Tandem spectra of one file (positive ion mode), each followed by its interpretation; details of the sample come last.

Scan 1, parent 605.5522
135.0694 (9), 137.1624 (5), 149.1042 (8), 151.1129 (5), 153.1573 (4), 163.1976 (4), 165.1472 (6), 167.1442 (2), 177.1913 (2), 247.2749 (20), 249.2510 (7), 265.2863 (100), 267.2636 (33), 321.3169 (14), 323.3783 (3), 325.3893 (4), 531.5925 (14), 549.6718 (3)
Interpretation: Best ion formula, uncertain: C39H73O4+. Much of the strong signal is not assigned to this ion. RT 22.5 min.

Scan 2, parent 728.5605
337.3049 (29), 339.3062 (8, C25H39+), 364.2897 (67), 365.3270 (28), 390.3053 (29), 392.3064 (100), 710.5679 (26)
Interpretation: Best ion formula, uncertain: C41H79NO7P+. Class: Glycerophospholipids. This scan alone may not settle the call. Confidence 0.80. RT 22.2 min.

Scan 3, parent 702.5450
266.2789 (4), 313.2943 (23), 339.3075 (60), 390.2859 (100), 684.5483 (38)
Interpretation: Best ion formula, uncertain: C39H77NO7P+. This scan alone may not settle the call. RT 21.8 min.

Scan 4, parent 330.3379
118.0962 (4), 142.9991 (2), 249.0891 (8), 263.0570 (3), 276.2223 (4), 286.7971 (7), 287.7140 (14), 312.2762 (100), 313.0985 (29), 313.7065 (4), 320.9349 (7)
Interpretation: Best ion formula, uncertain: C20H44NO2+. Much of the strong signal is not assigned to this ion. RT 22.7 min.

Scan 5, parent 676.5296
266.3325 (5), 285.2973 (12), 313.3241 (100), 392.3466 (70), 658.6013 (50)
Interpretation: Composition C37H75NO7P+; not identified further. This scan alone may not settle the call. Much of the strong signal is not assigned to this ion. RT 21.8 min.

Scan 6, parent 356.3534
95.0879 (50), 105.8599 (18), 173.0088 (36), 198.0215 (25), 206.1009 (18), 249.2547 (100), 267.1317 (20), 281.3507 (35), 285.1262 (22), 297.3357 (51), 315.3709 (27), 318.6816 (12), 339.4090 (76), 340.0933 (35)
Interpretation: Composition C22H46NO2+; not identified further. Much of the strong signal is not assigned to this ion. RT 22.7 min.

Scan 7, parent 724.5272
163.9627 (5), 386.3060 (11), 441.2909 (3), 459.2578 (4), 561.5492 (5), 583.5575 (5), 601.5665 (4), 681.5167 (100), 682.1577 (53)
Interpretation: Composition C39H76NNaO7P+; not identified further. This scan alone may not settle the call. RT 21.9 min.

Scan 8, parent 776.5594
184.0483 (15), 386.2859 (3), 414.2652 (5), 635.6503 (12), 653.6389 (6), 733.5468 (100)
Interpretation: Best ion formula, uncertain: C43H80NNaO7P+. This ion alone may not settle the call. RT 22.7 min.

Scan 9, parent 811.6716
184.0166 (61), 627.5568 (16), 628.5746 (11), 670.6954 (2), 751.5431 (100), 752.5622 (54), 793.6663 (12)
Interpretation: Best ion formula, uncertain: C47H92N2O6P+. This scan alone may not settle the call. Much of the strong signal is not assigned to this ion. RT 22.4 min.

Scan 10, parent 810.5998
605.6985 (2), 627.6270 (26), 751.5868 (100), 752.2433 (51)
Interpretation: Composition C44H86NNaO8P+; not identified further. This scan alone may not settle the call. Confidence 0.92. RT 22.1 min.

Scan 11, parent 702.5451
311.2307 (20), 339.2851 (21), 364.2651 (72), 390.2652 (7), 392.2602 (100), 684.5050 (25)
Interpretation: Best ion formula, uncertain: C39H77NO7P+. This scan alone may not settle the call. Much of the strong signal is not assigned to this ion. RT 22.2 min.

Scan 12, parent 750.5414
95.0860 (5, C7H11+), 97.1016 (3), 109.1017 (4, C8H13+), 120.9667 (31), 121.1017 (3), 133.1019 (2), 135.1176 (4), 145.9985 (9, C2H6NNaO3P+), 164.0092 (76, C2H8NNaO4P+), 184.0743 (4), 265.2540 (3), 287.2747 (4), 305.2854 (11, C21H37O+), 412.2607 (7, C20H40NNaO4P+), 441.2397 (17, C21H39NaO6P+), 443.2556 (4), 459.2504 (2), 587.5428 (30, C39H71O3+), 609.5247 (26), 627.5365 (4), 707.5023 (100, C39H73NaO7P+), 750.5437 (29, C41H78NNaO7P+ precursor)
Interpretation: Best ion formula, uncertain: C41H78NNaO7P+. This ion alone may not settle the call. Confidence 0.51. RT 22.1 min.

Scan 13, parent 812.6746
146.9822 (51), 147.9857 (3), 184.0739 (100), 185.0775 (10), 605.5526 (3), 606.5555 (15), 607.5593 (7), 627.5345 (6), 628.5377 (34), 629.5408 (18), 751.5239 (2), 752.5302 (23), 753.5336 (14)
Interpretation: Composition C47H92N2O6P+; not identified further. The selected precursor is its M+1 isotope peak. RT 22.3 min.

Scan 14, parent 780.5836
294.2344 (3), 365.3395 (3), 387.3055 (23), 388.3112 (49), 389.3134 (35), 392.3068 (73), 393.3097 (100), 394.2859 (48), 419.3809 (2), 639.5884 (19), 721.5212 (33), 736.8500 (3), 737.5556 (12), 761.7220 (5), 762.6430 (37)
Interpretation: Best ion formula, uncertain: C45H81NO7P+. The selected precursor is its M+2 isotope peak. RT 22.1 min.

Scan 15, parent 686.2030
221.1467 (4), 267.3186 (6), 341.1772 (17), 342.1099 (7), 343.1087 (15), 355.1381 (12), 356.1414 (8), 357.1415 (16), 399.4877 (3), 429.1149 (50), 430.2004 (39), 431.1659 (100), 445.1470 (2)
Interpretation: Reads as siloxane background ion. This scan alone may not settle the call. Confidence 0.93. RT 21.9 min.

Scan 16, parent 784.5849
146.9824 (100, C2H5NaO4P+), 184.0741 (5), 441.2392 (5, C21H39NaO6P+), 579.5372 (43, C37H71O4+), 601.5192 (52, C37H70NaO4+), 725.5120 (21, C39H75NaO8P+), 784.5861 (10, C42H84NNaO8P+ precursor)
Interpretation: Best ion formula, uncertain: C42H84NNaO8P+. Class: Glycerophospholipids. Confidence 0.63. RT 22.1 min.

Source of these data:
Sample origin: Homo sapiens
Mass spectrometer: LTQ Orbitrap Velos
Treatment: viral protein orf6 plasmid
Material: cells
Time: 48 h
Strain: HEK293T
Data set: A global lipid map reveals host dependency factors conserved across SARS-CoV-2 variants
